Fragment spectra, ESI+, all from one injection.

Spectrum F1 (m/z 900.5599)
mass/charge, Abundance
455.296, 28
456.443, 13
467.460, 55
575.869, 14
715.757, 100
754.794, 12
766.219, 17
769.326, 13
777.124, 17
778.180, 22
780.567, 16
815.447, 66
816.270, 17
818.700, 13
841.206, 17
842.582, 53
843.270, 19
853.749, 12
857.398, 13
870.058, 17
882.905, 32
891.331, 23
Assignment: Ion formula probably C47H83NO13P+. Another ion of the same compound would help confirm this. Some main peaks are unassigned, so the spectrum may be mixed. It comes off at 42.4 min.

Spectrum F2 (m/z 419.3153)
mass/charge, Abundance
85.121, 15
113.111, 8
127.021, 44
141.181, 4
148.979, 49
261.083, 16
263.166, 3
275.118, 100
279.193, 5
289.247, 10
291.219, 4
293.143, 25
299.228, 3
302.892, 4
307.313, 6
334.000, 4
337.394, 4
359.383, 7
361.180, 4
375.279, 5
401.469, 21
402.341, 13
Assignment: Ion formula probably C26H43O4+. A better scan would help confirm this. Some main peaks are unassigned, so the spectrum may be mixed. It comes off at 42.4 min.

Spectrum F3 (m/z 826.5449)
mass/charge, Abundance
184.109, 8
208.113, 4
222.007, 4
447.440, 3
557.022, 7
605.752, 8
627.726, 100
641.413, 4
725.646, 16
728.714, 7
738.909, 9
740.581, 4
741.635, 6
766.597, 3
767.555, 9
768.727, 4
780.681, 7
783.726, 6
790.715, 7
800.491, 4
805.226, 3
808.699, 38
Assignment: Ion formula probably C41H81NO13P+. Another ion of the same compound would help confirm this. Some main peaks are unassigned, so the spectrum may be mixed. It comes off at 42.5 min.

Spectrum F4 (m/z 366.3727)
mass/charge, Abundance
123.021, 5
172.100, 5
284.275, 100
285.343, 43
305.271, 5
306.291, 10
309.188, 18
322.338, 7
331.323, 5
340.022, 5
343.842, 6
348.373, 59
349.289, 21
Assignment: The ion is C24H48NO+. A better scan would help confirm this. It comes off at 42.6 min.

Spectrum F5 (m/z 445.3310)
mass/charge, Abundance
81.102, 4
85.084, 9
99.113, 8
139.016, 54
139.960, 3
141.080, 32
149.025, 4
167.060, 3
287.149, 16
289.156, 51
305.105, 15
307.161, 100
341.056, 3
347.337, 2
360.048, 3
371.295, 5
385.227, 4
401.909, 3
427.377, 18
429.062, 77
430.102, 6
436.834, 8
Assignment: Ion formula probably C28H45O4+. A better scan would help confirm this. Some main peaks are unassigned, so the spectrum may be mixed. It comes off at 42.7 min.

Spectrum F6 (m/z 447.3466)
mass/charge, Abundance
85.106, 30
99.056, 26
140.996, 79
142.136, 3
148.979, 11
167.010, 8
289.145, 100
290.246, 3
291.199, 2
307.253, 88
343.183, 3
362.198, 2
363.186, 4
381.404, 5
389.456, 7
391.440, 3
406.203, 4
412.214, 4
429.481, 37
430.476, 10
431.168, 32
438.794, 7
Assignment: Ion formula probably C28H47O4+. A better scan would help confirm this. Some main peaks are unassigned, so the spectrum may be mixed. It comes off at 42.8 min.

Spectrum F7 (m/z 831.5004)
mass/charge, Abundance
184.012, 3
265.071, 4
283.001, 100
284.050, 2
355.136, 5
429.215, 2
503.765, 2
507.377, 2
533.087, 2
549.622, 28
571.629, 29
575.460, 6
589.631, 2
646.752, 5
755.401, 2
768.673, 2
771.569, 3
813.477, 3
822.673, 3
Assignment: Ion formula probably C48H72NaO10+. It comes off at 42.9 min.
Possible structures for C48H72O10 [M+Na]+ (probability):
CCC(C)C(=O)OC1CC(C)C=C2C=CC(C)C(CCC(O)CC(O)CC(=O)OC3CC(=O)OC(CCC4C(C)C=CC5=CC(C)CC(OC(=O)C(C)CC)C54)C3)C21: 0.13
other: 0.87
Assigned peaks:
355.136 C15H24NaO8+

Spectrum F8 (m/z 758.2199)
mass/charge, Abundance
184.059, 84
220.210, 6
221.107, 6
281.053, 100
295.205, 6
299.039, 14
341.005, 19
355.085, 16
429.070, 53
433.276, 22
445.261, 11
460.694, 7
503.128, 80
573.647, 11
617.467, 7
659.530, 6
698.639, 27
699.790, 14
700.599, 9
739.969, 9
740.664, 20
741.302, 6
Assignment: Likely siloxane background ion. A better scan would help confirm this. It comes off at 42.9 min.

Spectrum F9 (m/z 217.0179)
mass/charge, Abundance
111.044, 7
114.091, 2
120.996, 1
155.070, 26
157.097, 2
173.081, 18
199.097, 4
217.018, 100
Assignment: Low-mass fragments fit 111.044 C6H7O2+. No formula scored well. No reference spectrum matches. It comes off at 43.1 min.

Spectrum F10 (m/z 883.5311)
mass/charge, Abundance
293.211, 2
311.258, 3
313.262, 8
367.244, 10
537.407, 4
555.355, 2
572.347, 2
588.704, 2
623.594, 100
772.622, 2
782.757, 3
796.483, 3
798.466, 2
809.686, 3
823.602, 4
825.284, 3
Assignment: The ion is C47H80O13P+. A better scan would help confirm this. Some main peaks are unassigned, so the spectrum may be mixed. It comes off at 43.2 min.

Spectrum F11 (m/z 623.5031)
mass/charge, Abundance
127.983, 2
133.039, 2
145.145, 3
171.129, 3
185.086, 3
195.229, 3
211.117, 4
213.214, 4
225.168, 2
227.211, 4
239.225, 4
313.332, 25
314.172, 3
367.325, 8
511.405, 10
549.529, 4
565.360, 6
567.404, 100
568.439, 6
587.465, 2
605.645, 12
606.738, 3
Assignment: The ion is C41H67O4+. A better scan would help confirm this. Some main peaks are unassigned, so the spectrum may be mixed. It comes off at 43.3 min.

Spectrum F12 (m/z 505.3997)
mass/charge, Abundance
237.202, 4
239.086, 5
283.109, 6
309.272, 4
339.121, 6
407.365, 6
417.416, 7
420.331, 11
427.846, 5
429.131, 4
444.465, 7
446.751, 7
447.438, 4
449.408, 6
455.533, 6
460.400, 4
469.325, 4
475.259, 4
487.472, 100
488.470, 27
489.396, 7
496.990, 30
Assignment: Ion formula probably C30H53N2O4+. A better scan would help confirm this. Some main peaks are unassigned, so the spectrum may be mixed. It comes off at 43.4 min.

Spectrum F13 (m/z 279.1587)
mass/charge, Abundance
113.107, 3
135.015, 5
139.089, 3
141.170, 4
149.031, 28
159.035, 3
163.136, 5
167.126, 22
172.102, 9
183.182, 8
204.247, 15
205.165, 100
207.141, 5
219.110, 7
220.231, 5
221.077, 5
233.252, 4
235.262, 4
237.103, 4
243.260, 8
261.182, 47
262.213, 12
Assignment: The ion is C16H23O4+. A better scan would help confirm this. Some main peaks are unassigned, so the spectrum may be mixed. It comes off at 43.5 min.

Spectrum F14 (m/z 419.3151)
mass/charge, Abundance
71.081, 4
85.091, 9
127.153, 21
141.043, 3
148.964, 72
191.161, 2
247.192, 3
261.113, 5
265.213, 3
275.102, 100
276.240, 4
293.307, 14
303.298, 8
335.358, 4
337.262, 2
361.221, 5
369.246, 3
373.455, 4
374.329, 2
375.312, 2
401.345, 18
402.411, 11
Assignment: The ion is C26H43O4+. A better scan would help confirm this. Some main peaks are unassigned, so the spectrum may be mixed. It comes off at 43.5 min.

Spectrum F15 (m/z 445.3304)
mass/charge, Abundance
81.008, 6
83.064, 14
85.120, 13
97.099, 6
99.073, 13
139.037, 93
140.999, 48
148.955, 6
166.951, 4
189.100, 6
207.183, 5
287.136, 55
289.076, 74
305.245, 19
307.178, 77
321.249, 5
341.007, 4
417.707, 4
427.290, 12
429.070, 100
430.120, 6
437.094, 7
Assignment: Ion formula probably C28H45O4+. A better scan would help confirm this. Some main peaks are unassigned, so the spectrum may be mixed. It comes off at 43.8 min.

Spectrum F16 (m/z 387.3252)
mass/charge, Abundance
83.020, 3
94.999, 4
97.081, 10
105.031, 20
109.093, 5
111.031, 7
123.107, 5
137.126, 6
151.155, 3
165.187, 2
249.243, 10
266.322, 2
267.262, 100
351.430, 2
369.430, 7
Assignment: Ion formula probably C26H43O2+. Some main peaks are unassigned, so the spectrum may be mixed. It comes off at 43.8 min.

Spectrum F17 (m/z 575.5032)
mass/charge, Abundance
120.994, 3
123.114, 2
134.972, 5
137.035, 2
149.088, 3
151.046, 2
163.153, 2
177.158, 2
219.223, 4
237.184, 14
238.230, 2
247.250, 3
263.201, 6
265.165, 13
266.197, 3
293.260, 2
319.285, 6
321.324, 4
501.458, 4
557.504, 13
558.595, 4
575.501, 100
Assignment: Ion formula probably C37H67O4+. It comes off at 43.9 min.

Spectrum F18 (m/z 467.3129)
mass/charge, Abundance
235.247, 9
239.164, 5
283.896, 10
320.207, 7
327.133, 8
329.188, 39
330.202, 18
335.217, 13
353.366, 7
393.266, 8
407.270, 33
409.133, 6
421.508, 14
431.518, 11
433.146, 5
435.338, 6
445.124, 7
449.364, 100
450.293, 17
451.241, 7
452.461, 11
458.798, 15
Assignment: Ion formula probably C28H44NaO4+. Another ion of the same compound would help confirm this. It comes off at 44.0 min.

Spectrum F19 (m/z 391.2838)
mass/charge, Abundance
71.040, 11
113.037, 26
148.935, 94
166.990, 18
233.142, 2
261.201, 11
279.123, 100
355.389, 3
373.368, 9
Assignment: Ion formula probably C24H39O4+. A better scan would help confirm this. Some main peaks are unassigned, so the spectrum may be mixed. It comes off at 44.0 min.

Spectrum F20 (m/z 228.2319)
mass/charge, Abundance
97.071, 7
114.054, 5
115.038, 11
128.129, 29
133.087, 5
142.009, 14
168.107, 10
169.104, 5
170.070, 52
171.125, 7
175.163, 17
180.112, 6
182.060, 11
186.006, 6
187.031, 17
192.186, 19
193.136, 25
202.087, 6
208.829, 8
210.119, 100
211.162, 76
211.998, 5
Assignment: Ion formula probably C14H30NO+. A better scan would help confirm this. It comes off at 44.1 min.

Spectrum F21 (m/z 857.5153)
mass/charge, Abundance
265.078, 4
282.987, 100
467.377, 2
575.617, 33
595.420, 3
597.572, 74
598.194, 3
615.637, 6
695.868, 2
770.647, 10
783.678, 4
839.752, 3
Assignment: The ion is C43H79NaO13P+. A better scan would help confirm this. It comes off at 44.1 min.

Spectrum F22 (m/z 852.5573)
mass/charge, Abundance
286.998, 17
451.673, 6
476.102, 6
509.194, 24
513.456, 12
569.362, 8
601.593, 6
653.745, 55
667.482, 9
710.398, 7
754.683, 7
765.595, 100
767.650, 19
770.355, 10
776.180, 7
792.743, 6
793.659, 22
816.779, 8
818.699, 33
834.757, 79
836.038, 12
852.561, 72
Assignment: Ion formula probably C43H83NO13P+. Another ion of the same compound would help confirm this. Some main peaks are unassigned, so the spectrum may be mixed. It comes off at 44.1 min.

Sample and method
Species: Homo sapiens
MS platform: LTQ Orbitrap Velos
Sample metadata: time: 0 hours; material: Calu-3 2B4 cells; method: lipidomics, positive mode; treatment: MERS-CoV delta35 mutant infection
Title: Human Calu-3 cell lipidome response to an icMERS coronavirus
